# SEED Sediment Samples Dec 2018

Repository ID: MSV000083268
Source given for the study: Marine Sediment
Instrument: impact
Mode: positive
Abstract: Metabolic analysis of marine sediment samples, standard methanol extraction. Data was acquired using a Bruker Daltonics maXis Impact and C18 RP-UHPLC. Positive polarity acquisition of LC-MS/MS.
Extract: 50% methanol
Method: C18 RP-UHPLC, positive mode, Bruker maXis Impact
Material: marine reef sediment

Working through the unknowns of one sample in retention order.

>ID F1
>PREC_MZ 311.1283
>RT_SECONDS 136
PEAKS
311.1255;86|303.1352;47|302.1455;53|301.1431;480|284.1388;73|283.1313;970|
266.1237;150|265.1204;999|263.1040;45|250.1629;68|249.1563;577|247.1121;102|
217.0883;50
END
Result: Mass differences fit CO to 283.1313, CH2O2 to 265.1204. Best ion formula, uncertain: C19H19O4+. (p = 0.88)

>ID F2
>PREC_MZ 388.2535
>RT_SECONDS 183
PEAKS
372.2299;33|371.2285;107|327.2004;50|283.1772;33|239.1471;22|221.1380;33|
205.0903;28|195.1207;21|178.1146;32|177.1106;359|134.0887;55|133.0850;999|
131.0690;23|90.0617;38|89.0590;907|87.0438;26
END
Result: [M+NH4]+ of C16H34O9, probably Octaethylene glycol, OCCOCCOCCOCCOCCOCCOCCOCCO. Likely class: Organooxygen compounds. (p = 0.89).
Structure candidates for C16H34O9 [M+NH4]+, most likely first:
  Octaethylene glycol, OCCOCCOCCOCCOCCOCCOCCOCCO 0.89
  something else 0.11

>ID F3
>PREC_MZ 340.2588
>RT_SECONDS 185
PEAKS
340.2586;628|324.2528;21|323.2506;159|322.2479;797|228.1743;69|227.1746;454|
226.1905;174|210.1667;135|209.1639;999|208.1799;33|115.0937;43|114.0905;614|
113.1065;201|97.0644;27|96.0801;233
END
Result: [M+H]+ of C18H33N3O3, probably O=C1CCCCCNC(=O)CCCCCNC(=O)CCCCCN1. Likely class: Lactams. (p = 0.74).
Structure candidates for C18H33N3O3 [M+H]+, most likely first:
  O=C1CCCCCNC(=O)CCCCCNC(=O)CCCCCN1 0.74
  something else 0.26

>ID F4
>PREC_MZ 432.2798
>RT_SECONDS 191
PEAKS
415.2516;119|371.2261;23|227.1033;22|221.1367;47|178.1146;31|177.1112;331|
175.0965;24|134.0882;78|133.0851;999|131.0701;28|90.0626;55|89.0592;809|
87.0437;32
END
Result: [M+NH4]+ of C18H38O10, probably Nonaethylene glycol, OCCOCCOCCOCCOCCOCCOCCOCCOCCO. Likely class: Organooxygen compounds. (p = 0.88).
Structure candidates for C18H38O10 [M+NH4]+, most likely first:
  Nonaethylene glycol, OCCOCCOCCOCCOCCOCCOCCOCCOCCO 0.88
  something else 0.12

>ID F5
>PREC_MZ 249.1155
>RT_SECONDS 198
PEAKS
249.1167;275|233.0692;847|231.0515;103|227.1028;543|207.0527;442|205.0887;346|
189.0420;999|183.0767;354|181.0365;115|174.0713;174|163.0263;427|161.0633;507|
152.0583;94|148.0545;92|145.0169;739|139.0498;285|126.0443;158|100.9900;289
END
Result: No confident formula. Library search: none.

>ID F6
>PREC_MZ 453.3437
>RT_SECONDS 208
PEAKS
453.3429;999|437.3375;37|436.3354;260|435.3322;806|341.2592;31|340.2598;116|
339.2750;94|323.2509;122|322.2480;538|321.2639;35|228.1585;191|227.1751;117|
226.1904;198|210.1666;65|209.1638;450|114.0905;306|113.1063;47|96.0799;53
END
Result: The ion is C24H45N4O4+. Likely class: Lactams. (p = 0.98)

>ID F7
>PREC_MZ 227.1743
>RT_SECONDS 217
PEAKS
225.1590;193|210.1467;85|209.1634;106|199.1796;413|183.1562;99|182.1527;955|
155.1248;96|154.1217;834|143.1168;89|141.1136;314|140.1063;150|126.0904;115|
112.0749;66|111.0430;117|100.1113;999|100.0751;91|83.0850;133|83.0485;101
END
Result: Mass differences fit H2O to 209.1634, CH3NO to 182.1527. Tentatively 1,8-diazacyclotetradecane-2,7-dione, O=C1CCCCC(=O)NCCCCCCN1 (C12H22N2O2, [M+H]+). (p = 0.58).
Structure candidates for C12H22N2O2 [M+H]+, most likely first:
  1,8-diazacyclotetradecane-2,7-dione, O=C1CCCCC(=O)NCCCCCCN1 0.58
  something else 0.42

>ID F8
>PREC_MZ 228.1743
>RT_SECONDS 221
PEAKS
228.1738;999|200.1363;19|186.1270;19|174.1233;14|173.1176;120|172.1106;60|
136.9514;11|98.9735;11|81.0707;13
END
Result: Mass differences fit C3H6 to 186.1270, C4H8 to 172.1106. The ion is C16H22N+. A better scan would help confirm this.

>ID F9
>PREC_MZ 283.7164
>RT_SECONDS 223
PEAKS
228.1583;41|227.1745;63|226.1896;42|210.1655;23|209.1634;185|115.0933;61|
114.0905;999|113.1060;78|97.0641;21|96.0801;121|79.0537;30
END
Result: No confident formula. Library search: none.

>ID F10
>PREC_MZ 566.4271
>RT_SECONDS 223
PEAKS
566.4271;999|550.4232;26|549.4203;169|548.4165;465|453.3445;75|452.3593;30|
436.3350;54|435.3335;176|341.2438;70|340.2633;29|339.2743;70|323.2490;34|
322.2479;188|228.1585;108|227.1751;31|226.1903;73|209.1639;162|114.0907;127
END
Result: Likely formula C30H55N5O5 ([M+H]+, ion C30H56N5O5+). (p = 0.85).
Structure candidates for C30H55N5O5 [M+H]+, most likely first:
  O=C1CCCCCNC(=O)CCCCCNC(=O)CCCCCNC(=O)CCCCCNC(=O)CCCCCN1 0.45
  something else 0.55

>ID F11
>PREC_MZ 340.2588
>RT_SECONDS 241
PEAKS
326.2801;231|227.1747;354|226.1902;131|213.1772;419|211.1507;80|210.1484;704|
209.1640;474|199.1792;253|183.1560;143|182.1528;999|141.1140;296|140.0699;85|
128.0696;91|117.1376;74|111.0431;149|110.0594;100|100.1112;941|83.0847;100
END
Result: Best ion formula, uncertain: C18H34N3O3+. (p = 0.61).
Structure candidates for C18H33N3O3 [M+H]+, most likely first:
  O=C1CCCCCNC(=O)CCCCC(=O)NCCCCCCN1 (in silico) 0.23
  something else 0.77

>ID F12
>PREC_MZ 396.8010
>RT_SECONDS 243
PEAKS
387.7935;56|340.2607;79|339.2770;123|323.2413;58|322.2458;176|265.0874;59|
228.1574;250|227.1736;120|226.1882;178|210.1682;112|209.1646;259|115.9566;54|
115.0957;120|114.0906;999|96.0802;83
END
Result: By mass alone: 114.0906 C6H12NO+, 96.0802 C6H10N+. No confident formula. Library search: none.

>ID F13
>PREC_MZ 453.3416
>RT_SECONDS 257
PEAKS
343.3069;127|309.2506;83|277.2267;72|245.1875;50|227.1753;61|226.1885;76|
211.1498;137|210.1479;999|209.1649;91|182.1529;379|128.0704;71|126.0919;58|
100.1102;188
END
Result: Tentatively O=C1CCCCC(=O)NCCCCCCNC(=O)CCCCC(=O)NCCCCCCN1 (C24H44N4O4, [M+H]+). Likely class: Lactams. (p = 0.53).
Structure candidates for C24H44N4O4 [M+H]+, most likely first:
  O=C1CCCCC(=O)NCCCCCCNC(=O)CCCCC(=O)NCCCCCCN1 0.53
  something else 0.47

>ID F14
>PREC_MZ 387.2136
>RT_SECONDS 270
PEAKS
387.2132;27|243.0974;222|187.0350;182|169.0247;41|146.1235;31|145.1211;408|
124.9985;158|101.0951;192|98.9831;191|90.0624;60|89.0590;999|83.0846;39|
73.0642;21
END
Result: [M+H]+ of C16H35O8P, probably bis[2-(2-butoxyethoxy)ethyl] hydrogen phosphate, CCCCOCCOCCOP(=O)(O)OCCOCCOCCCC. Likely class: Organic phosphoric acids and derivatives. (p = 0.70).
Structure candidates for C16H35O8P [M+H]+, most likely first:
  bis[2-(2-butoxyethoxy)ethyl] hydrogen phosphate, CCCCOCCOCCOP(=O)(O)OCCOCCOCCCC 0.70
  something else 0.30

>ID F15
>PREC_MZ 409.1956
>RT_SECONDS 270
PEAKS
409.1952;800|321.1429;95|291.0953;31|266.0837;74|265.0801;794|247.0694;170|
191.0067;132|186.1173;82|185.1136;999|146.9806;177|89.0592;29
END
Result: Tentatively bis[2-(2-butoxyethoxy)ethyl] hydrogen phosphate, CCCCOCCOCCOP(=O)(O)OCCOCCOCCCC (C16H35O8P, [M+Na]+). Likely class: Organic phosphoric acids and derivatives. (p = 0.69).
Structure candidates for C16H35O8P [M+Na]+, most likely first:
  bis[2-(2-butoxyethoxy)ethyl] hydrogen phosphate, CCCCOCCOCCOP(=O)(O)OCCOCCOCCCC 0.69
  something else 0.31

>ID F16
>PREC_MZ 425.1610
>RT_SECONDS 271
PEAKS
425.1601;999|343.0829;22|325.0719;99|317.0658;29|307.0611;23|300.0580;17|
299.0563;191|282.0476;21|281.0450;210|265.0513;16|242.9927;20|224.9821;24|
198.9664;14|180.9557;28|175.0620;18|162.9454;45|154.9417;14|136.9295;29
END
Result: Reads as metal adduct ion. (p = 0.51)

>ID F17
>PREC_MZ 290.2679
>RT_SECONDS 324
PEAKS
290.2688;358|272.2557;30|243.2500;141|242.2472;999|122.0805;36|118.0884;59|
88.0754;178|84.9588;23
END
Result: Likely formula C16H35NO3 ([M+H]+, ion C16H36NO3+). Likely class: Organonitrogen compounds. (p = 0.81).
Structure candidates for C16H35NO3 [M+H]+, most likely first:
  N,N-bis(2-hydroxyethyl)dodecan-1-amine oxide, CCCCCCCCCCCC[N+]([O-])(CCO)CCO 0.46
  something else 0.54

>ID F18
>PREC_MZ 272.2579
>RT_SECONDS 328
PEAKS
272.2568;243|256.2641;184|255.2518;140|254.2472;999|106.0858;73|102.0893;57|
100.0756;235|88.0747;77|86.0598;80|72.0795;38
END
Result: Likely formula C16H33NO2 ([M+H]+, ion C16H34NO2+).

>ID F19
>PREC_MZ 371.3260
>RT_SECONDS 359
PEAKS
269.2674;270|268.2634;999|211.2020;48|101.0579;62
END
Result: Best ion formula, uncertain: C21H43N2O3+. A better scan would help confirm this.

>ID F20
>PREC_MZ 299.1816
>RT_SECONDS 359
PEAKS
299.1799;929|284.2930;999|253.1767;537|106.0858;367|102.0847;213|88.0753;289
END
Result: By mass alone: 106.0858 C4H12NO2+, 88.0753 C4H10NO+. No confident formula. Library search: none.

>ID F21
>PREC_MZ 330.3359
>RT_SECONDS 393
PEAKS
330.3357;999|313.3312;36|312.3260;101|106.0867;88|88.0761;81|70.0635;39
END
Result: The ion is C20H44NO2+. A better scan would help confirm this.

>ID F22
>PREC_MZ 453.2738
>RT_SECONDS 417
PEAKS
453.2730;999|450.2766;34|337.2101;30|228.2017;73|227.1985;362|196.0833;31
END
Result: Best ion formula, uncertain: C27H37N2O4+. A better scan would help confirm this. (p = 0.65).
Structure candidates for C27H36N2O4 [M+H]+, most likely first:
  Repaglinide, CCOc1cc(CC(=O)NC(CC(C)C)c2ccccc2N2CCCCC2)ccc1C(=O)O 0.33
  something else 0.67

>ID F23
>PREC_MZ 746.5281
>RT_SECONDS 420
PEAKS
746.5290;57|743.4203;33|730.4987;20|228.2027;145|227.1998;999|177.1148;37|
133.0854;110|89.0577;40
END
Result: [M+NH4]+ of C36H72O14; probably CCCCCCCCCCCC(=O)OCCOCCOCCOCCOCCOCCOCCOCCOCCOCCOCCOCCO or a near isomer. Likely class: Fatty Acyls. (p = 0.71).
Structure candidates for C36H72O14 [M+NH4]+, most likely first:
  CCCCCCCCCCCC(=O)OCCOCCOCCOCCOCCOCCOCCOCCOCCOCCOCCOCCO 0.71
  something else 0.29

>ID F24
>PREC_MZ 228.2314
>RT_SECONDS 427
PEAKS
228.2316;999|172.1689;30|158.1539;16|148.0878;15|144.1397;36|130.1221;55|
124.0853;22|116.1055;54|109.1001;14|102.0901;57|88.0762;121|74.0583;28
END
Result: The ion is C14H30NO+. A better scan would help confirm this.

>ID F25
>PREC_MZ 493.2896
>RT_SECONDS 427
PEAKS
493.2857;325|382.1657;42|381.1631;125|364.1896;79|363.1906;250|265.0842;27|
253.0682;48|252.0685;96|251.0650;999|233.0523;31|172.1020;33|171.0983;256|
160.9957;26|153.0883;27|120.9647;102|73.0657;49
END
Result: Likely formula C22H47O8P ([M+Na]+, ion C22H47NaO8P+).
